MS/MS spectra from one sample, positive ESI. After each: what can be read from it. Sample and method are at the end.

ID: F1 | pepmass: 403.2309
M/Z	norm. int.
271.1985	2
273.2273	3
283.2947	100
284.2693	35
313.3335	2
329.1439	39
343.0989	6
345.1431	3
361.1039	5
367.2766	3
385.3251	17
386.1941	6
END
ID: Ion formula probably C20H35O8+. This scan alone may not settle the call. It comes off at 32.4 min.

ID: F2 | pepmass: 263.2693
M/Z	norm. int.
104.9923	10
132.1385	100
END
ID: Ion formula probably C14H35N2O2+. Confidence 0.74. It comes off at 32.4 min.
Peak assignments: 132.1385: C7H18NO+

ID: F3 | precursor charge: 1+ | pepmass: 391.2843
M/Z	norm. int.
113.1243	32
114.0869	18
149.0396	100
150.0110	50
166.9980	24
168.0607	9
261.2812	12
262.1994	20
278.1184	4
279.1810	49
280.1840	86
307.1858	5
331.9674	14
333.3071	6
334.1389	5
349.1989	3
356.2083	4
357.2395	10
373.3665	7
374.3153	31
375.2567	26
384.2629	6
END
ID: Ion formula probably C24H39O4+. It comes off at 32.6 min.

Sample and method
Sample origin: Homo sapiens
Acquired on: LTQ Velos ETD
Sample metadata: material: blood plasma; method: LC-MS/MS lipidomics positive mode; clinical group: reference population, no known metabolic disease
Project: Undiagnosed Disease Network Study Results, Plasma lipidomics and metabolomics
